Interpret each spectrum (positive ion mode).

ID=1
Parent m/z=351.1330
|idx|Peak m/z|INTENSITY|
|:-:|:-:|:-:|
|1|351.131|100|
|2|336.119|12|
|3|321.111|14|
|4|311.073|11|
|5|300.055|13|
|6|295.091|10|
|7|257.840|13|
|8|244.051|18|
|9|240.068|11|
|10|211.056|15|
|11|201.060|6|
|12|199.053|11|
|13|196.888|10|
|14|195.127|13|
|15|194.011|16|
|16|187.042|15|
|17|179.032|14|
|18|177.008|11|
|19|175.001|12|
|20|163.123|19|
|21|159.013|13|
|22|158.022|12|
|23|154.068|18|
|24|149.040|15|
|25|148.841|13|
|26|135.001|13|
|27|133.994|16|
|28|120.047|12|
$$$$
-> The ion is C18H20N2NaO4+. Another ion of the same compound would help confirm this. RT 3.8 min.

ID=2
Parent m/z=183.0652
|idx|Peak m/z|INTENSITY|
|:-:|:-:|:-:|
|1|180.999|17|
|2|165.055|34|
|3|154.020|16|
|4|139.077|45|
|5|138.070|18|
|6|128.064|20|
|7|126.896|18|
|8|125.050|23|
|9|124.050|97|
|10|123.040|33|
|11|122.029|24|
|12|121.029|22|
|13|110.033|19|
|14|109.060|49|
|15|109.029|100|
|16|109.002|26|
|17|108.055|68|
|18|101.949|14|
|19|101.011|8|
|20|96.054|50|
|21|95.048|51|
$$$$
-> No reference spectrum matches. No confident formula. Precursor loses H2O to 165.055, CO2 to 139.077. RT 3.7 min.

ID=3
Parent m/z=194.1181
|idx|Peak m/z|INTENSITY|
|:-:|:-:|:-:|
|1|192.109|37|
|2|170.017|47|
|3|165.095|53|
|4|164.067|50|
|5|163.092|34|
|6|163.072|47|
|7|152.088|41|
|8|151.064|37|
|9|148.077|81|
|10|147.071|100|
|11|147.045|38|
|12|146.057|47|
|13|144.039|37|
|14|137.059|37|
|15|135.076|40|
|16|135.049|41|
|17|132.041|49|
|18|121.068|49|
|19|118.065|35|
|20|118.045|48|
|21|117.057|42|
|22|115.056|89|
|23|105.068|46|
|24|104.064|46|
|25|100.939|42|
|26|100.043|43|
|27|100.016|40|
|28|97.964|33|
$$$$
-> Ion formula probably C11H16NO2+. Some main peaks are unassigned, so the spectrum may be mixed. RT 3.8 min.

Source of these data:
MS platform: maXis
Method: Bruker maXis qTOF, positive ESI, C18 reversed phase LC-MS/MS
Run type: standard
Material: natural product library compound MLS001048998
Study: NIH Natural Products Library
